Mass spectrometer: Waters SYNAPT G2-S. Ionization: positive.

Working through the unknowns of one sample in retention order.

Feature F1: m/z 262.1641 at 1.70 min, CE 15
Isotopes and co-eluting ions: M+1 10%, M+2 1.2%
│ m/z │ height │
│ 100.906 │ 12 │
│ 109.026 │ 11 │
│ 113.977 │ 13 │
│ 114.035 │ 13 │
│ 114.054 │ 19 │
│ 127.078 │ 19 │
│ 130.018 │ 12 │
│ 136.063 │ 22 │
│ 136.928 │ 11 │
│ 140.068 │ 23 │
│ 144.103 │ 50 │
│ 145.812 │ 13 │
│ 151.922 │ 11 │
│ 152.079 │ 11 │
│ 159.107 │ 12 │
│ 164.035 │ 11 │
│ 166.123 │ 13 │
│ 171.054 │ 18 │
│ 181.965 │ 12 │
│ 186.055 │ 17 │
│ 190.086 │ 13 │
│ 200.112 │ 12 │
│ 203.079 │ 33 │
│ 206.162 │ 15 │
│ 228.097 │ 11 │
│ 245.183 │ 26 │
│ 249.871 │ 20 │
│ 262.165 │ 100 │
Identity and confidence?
Low-mass fragments fit 144.103 C7H14NO2+.

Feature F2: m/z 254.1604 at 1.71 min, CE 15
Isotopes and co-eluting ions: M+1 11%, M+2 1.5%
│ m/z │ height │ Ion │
│ 108.046 │ 9 │ C6H6NO+ │
│ 122.071 │ 5 │ C6H8N3+ │
│ 125.071 │ 13 │ C6H9N2O+ │
│ 126.076 │ 7 │  │
│ 128.106 │ 6 │  │
│ 144.074 │ 4 │  │
│ 148.077 │ 5 │  │
│ 150.915 │ 6 │  │
│ 161.128 │ 5 │ C7H17N2O2+ (loss of C4H3N3) │
│ 162.062 │ 5 │  │
│ 165.136 │ 5 │  │
│ 166.045 │ 4 │  │
│ 167.119 │ 18 │ C9H15N2O+ (loss of C2H5N3O) │
│ 169.130 │ 6 │  │
│ 173.082 │ 5 │ C9H9N4+ (loss of C2H11NO2) │
│ 176.080 │ 5 │  │
│ 192.100 │ 4 │  │
│ 193.132 │ 5 │  │
│ 194.128 │ 7 │ C10H16N3O+ (loss of CH4N2O) │
│ 195.056 │ 5 │  │
│ 195.109 │ 28 │  │
│ 195.114 │ 100 │ C10H15N2O2+ (loss of CH5N3) │
│ 196.119 │ 20 │  │
│ 210.109 │ 7 │  │
│ 217.166 │ 6 │  │
│ 224.063 │ 5 │  │
│ 249.791 │ 4 │  │
│ 254.162 │ 20 │ C11H20N5O2+ precursor │
Which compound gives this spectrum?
[M+H]+ of C11H19N5O2; a weak lead is Verpacamide A, NC(N)=NCCCC1NC(=O)C2CCCN2C1=O or something close to it. Class: Carboxylic acids and derivatives. A better scan would help confirm this.
Structure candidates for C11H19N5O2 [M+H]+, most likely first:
- Verpacamide A, NC(N)=NCCCC1NC(=O)C2CCCN2C1=O 65%
- something else 35%

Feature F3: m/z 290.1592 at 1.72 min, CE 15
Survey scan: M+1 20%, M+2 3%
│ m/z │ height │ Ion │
│ 100.060 │ 28 │  │
│ 101.007 │ 11 │  │
│ 101.059 │ 100 │ C5H9O2+ │
│ 118.055 │ 10 │  │
│ 118.088 │ 37 │  │
│ 121.031 │ 31 │  │
│ 122.061 │ 17 │ C7H8NO+ │
│ 127.051 │ 20 │  │
│ 128.034 │ 10 │ C5H6NO3+ │
│ 128.070 │ 21 │ C6H10NO2+ │
│ 129.055 │ 69 │ C6H9O3+ │
│ 129.100 │ 12 │  │
│ 129.104 │ 10 │  │
│ 148.075 │ 14 │ C9H10NO+ │
│ 153.059 │ 12 │  │
│ 165.863 │ 13 │  │
│ 172.953 │ 14 │  │
│ 175.087 │ 10 │  │
│ 175.121 │ 15 │  │
│ 181.079 │ 9 │  │
│ 184.935 │ 10 │  │
│ 190.944 │ 10 │  │
│ 205.031 │ 10 │  │
│ 207.992 │ 19 │  │
│ 213.072 │ 9 │  │
│ 217.088 │ 9 │  │
│ 231.086 │ 13 │ C10H15O6+ (loss of C3H9N) │
│ 290.159 │ 69 │ C13H24NO6+ precursor │
Which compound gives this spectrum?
Ion formula probably C13H24NO6+. A better scan would help confirm this.

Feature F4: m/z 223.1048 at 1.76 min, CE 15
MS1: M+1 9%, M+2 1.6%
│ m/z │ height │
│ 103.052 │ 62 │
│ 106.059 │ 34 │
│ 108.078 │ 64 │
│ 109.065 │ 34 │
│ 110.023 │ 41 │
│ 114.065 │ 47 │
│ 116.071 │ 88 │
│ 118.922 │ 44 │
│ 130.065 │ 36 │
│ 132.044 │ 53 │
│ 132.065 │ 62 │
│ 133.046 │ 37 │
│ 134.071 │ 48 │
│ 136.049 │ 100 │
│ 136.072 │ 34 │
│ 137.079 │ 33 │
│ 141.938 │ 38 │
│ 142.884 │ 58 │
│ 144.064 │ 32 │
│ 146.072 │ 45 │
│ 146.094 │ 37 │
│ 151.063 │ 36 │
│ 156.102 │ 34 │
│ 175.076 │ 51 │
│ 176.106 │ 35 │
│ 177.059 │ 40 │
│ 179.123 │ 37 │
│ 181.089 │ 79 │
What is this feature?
Low-mass fragments fit 132.065 C5H10NO3+, 116.071 C5H10NO2+.

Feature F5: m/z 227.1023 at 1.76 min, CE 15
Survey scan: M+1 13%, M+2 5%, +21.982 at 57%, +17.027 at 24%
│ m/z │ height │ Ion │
│ 105.033 │ 10 │ C7H5O+ │
│ 115.054 │ 14 │ C9H7+ │
│ 122.058 │ 13 │  │
│ 129.068 │ 13 │  │
│ 132.046 │ 28 │ C8H6NO+ (loss of C2H9NO3) │
│ 132.082 │ 9 │ C9H10N+ (loss of CH5NO4) │
│ 136.075 │ 17 │ C8H10NO+ (loss of C2H5NO3) │
│ 142.066 │ 16 │  │
│ 142.086 │ 9 │ C7H12NO2+ (loss of C3H3NO2) │
│ 144.084 │ 13 │  │
│ 150.056 │ 100 │ C8H8NO2+ (loss of C2H7NO2) │
│ 150.187 │ 13 │  │
│ 151.060 │ 19 │  │
│ 154.064 │ 21 │  │
│ 155.080 │ 9 │  │
│ 156.081 │ 18 │  │
│ 159.079 │ 12 │  │
│ 166.065 │ 12 │  │
│ 167.014 │ 9 │  │
│ 167.072 │ 27 │ C9H11O3+ (loss of CH4N2O) │
│ 168.076 │ 9 │  │
│ 170.061 │ 18 │  │
│ 181.093 │ 13 │  │
│ 183.093 │ 9 │  │
│ 184.972 │ 10 │  │
│ 187.085 │ 11 │  │
│ 198.151 │ 9 │  │
│ 210.151 │ 9 │  │
Identity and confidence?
Ion formula probably C10H15N2O4+.

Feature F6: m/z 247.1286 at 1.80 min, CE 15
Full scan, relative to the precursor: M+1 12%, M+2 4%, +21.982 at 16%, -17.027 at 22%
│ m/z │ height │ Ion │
│ 107.027 │ 8 │  │
│ 107.052 │ 52 │  │
│ 107.977 │ 7 │  │
│ 108.049 │ 8 │  │
│ 110.035 │ 7 │  │
│ 117.058 │ 9 │  │
│ 119.033 │ 8 │ C4H7O4+ │
│ 128.071 │ 10 │ C6H10NO2+ │
│ 130.050 │ 14 │ C5H8NO3+ │
│ 130.067 │ 8 │  │
│ 131.052 │ 14 │  │
│ 133.061 │ 8 │ C4H9N2O3+ │
│ 134.057 │ 18 │  │
│ 134.071 │ 10 │  │
│ 136.062 │ 28 │  │
│ 137.046 │ 100 │  │
│ 137.067 │ 10 │  │
│ 138.092 │ 16 │ C8H12NO+ │
│ 143.062 │ 16 │ C9H7N2+ │
│ 157.103 │ 8 │  │
│ 158.059 │ 16 │  │
│ 181.100 │ 15 │  │
│ 182.098 │ 10 │  │
│ 184.096 │ 56 │ C9H14NO3+ (loss of CH5NO2) │
│ 186.101 │ 15 │  │
│ 204.113 │ 10 │  │
│ 208.998 │ 10 │  │
│ 230.100 │ 19 │  │
What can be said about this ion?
Ion formula probably C10H19N2O5+. A better scan would help confirm this.

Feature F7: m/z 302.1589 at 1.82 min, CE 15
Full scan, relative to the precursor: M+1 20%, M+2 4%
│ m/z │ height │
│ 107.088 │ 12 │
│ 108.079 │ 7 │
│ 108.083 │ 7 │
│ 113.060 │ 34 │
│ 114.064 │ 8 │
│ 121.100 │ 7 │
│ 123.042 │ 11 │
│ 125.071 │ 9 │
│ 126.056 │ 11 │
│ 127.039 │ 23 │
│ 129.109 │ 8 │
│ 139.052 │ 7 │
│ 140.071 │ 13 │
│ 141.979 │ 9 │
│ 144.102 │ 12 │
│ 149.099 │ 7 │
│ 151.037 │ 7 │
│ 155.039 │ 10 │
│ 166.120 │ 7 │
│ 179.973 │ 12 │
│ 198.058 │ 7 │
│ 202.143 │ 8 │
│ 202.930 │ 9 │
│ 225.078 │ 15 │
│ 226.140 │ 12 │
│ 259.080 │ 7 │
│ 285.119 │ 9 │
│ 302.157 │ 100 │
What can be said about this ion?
Ion formula probably C14H24NO6+. A better scan would help confirm this.

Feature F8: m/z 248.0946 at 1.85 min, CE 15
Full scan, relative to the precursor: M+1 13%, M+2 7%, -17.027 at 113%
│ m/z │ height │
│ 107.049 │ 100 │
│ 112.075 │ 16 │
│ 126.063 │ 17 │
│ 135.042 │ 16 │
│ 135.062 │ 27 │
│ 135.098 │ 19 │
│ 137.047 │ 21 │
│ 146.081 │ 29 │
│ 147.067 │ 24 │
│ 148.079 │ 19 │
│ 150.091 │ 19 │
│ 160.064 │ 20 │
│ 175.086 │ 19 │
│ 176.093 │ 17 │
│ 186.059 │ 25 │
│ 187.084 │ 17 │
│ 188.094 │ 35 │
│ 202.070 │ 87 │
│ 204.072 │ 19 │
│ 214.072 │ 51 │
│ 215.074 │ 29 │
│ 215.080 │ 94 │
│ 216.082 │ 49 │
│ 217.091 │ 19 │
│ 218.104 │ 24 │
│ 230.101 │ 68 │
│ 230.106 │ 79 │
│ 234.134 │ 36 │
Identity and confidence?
Ion formula probably C10H18NO4S+. The call may need more than this one scan. Some main peaks are unassigned, so the spectrum may be mixed.

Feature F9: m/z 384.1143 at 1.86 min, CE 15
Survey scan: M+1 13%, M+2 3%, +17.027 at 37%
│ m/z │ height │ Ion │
│ 122.976 │ 17 │  │
│ 136.059 │ 39 │  │
│ 147.081 │ 17 │ C10H11O+ │
│ 149.069 │ 29 │  │
│ 162.076 │ 19 │ C6H12NO4+ │
│ 178.085 │ 17 │  │
│ 184.085 │ 17 │  │
│ 192.030 │ 24 │  │
│ 192.050 │ 39 │  │
│ 196.098 │ 19 │ C10H14NO3+ │
│ 206.067 │ 33 │  │
│ 210.066 │ 36 │ C12H8N3O+ │
│ 210.114 │ 21 │ C11H16NO3+ │
│ 221.047 │ 16 │  │
│ 224.041 │ 21 │  │
│ 225.044 │ 22 │  │
│ 232.986 │ 18 │  │
│ 236.119 │ 16 │  │
│ 246.065 │ 16 │  │
│ 252.073 │ 100 │ C9H10N5O4+ │
│ 253.072 │ 24 │  │
│ 261.029 │ 28 │  │
│ 267.051 │ 32 │  │
│ 269.112 │ 21 │  │
│ 323.169 │ 24 │  │
│ 332.184 │ 17 │  │
│ 339.152 │ 16 │  │
│ 369.150 │ 16 │  │
Identity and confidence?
[M+H]+ of C14H17N5O8; probably S-N6-succinyladenosine, O=C(O)CC(Nc1ncnc2c1ncn2C1OC(CO)C(O)C1O)C(=O)O or a near isomer.
Structure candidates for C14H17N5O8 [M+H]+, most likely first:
- S-N6-succinyladenosine, O=C(O)CC(Nc1ncnc2c1ncn2C1OC(CO)C(O)C1O)C(=O)O 43%
- something else 57%

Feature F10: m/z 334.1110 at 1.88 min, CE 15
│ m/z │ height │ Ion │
│ 121.063 │ 82 │ C6H10NaO+ │
│ 130.047 │ 38 │ C3H9NNaO3+ │
│ 133.079 │ 38 │  │
│ 134.018 │ 44 │  │
│ 135.082 │ 52 │ C9H11O+ │
│ 135.093 │ 38 │ C8H11N2+ │
│ 136.072 │ 58 │  │
│ 137.057 │ 39 │  │
│ 138.102 │ 56 │  │
│ 139.077 │ 52 │ C8H11O2+ │
│ 140.032 │ 35 │ C4H7NNaO3+ │
│ 142.074 │ 56 │  │
│ 143.045 │ 37 │ C5H7N2O3+ │
│ 149.072 │ 73 │ C8H9N2O+ │
│ 158.055 │ 38 │ C3H9N3NaO3+ │
│ 159.029 │ 37 │  │
│ 160.076 │ 39 │ C10H10NO+ │
│ 160.084 │ 51 │  │
│ 162.054 │ 100 │  │
│ 165.051 │ 83 │ C4H9N2O5+ │
│ 169.063 │ 45 │  │
│ 185.057 │ 46 │  │
│ 204.008 │ 37 │  │
│ 213.028 │ 38 │  │
│ 228.122 │ 55 │ C10H15N5Na+ │
│ 250.039 │ 39 │  │
│ 318.132 │ 55 │  │
│ 320.154 │ 44 │  │
What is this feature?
Ion formula probably C12H17N5NaO5+. This ion alone may not settle the call. The spectrum may be mixed.

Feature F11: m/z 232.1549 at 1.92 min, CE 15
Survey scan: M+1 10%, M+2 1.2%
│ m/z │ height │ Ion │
│ 104.050 │ 5 │ C7H6N+ │
│ 107.086 │ 6 │ C8H11+ │
│ 109.063 │ 5 │  │
│ 111.044 │ 5 │ C6H7O2+ │
│ 115.052 │ 6 │  │
│ 120.047 │ 5 │  │
│ 128.063 │ 9 │  │
│ 134.060 │ 9 │ C8H8NO+ (loss of C3H14O3) │
│ 136.090 │ 7 │  │
│ 136.926 │ 11 │  │
│ 144.102 │ 70 │ C7H14NO2+ (loss of C4H8O2) │
│ 144.110 │ 11 │  │
│ 149.071 │ 9 │  │
│ 163.048 │ 6 │  │
│ 170.092 │ 9 │  │
│ 173.081 │ 58 │ C8H13O4+ (loss of C3H9N) │
│ 174.084 │ 12 │  │
│ 175.093 │ 5 │  │
│ 178.101 │ 7 │  │
│ 179.112 │ 5 │  │
│ 187.126 │ 5 │  │
│ 188.107 │ 9 │  │
│ 190.137 │ 5 │  │
│ 201.067 │ 5 │  │
│ 204.104 │ 5 │  │
│ 226.947 │ 5 │  │
│ 226.959 │ 6 │  │
│ 232.155 │ 100 │ C11H22NO4+ precursor │
Which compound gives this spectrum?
Ion formula probably C11H22NO4+.

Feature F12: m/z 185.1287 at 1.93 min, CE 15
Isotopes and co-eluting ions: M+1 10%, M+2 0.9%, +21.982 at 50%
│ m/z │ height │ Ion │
│ 125.109 │ 12 │ C7H13N2+ (loss of C2H4O2) │
│ 126.092 │ 100 │ C7H12NO+ from *CCCN1CCCC1=O │
│ 127.095 │ 10 │  │
│ 143.119 │ 2 │  │
Which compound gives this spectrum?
[M+H]+ of C9H16N2O2, probably N-[3-(2-oxopyrrolidin-1-yl)propyl]acetamide, CC(=O)NCCCN1CCCC1=O. Class: Pyrrolidines.
Structure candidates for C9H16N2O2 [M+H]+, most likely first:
- N-[3-(2-oxopyrrolidin-1-yl)propyl]acetamide, CC(=O)NCCCN1CCCC1=O 75%
- something else 25%

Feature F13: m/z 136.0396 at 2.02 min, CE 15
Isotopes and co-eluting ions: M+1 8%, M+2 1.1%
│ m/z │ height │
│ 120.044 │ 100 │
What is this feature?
Ion formula probably C7H6NO2+.

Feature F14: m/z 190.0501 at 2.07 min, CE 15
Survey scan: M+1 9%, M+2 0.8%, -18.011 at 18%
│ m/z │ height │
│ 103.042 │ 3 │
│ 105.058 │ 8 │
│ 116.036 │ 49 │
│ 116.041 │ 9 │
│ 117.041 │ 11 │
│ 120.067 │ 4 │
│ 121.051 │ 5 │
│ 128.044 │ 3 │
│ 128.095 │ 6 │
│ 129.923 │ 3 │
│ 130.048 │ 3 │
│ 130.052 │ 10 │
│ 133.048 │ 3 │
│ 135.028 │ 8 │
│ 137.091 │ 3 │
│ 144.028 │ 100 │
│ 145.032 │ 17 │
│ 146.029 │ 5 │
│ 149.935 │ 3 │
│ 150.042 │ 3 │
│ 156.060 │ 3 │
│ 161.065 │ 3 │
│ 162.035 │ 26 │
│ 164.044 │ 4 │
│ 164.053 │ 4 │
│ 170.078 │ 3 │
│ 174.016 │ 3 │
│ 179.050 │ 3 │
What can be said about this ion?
The ion is C10H8NO3+. A better scan would help confirm this. Some main peaks are unassigned, so the spectrum may be mixed.

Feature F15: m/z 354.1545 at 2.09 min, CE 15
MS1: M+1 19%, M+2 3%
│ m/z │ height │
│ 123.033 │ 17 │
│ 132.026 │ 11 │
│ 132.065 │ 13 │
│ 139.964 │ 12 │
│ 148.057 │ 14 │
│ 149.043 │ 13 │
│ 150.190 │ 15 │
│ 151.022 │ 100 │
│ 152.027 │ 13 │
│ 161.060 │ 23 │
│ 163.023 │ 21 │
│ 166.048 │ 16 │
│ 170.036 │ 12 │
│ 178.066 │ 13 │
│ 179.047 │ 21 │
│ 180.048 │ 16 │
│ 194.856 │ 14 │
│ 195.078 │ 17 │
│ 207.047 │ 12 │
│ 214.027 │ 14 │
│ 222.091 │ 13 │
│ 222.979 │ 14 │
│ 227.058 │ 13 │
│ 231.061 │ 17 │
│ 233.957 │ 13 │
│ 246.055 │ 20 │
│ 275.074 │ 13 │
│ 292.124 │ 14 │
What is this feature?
Ion formula probably C17H24NO7+. A better scan would help confirm this. Some main peaks are unassigned, so the spectrum may be mixed.

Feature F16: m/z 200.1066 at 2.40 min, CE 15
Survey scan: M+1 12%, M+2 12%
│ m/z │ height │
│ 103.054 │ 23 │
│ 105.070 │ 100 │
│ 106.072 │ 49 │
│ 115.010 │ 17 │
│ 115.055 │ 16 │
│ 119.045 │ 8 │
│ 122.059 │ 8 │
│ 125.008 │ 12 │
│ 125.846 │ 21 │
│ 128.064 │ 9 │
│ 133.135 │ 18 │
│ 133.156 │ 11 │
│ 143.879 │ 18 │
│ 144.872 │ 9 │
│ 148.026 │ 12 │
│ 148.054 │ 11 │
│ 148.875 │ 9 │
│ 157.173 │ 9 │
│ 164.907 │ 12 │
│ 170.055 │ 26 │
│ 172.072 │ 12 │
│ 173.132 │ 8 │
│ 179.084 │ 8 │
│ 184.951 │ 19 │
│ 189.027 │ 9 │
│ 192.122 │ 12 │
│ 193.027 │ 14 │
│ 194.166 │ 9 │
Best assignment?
Ion formula probably C13H14NO+. Some main peaks are unassigned, so the spectrum may be mixed.

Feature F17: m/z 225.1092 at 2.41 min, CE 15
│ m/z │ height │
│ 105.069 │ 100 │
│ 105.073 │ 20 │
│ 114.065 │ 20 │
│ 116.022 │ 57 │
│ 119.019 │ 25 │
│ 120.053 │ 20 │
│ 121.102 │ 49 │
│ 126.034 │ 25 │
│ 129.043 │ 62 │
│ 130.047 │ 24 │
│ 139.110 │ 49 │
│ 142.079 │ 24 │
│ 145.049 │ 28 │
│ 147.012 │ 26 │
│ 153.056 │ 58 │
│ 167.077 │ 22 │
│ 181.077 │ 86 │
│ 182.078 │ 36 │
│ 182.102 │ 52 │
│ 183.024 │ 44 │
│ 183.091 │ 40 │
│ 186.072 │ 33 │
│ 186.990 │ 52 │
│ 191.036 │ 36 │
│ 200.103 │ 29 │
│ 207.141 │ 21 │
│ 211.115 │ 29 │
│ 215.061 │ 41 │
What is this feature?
Losses from the precursor: C3H2O3 to 139.110. Low-mass fragments fit 114.065 C4H8N3O+. The spectrum may be mixed.

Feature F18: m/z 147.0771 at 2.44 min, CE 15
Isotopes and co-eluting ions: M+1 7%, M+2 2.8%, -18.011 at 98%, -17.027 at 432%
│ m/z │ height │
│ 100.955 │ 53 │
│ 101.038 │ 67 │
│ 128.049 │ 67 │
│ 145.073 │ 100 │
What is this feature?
Ion formula probably C5H11N2O3+. This ion alone may not settle the call. Some main peaks are unassigned, so the spectrum may be mixed.

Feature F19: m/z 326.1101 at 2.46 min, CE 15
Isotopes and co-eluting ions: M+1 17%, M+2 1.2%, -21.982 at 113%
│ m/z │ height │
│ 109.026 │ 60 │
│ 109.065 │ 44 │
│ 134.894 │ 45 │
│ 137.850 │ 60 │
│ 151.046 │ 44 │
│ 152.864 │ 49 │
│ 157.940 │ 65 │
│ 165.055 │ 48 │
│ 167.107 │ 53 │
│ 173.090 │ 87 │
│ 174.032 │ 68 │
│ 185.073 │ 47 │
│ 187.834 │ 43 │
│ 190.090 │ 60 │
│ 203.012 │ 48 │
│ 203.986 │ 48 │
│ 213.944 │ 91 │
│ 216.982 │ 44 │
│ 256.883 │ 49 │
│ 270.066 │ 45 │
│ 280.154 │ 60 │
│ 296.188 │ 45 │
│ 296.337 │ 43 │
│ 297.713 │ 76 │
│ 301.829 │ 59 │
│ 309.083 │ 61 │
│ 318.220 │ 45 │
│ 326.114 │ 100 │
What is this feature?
The ion is C15H17N3NaO4+. A better scan would help confirm this. Some main peaks are unassigned, so the spectrum may be mixed.
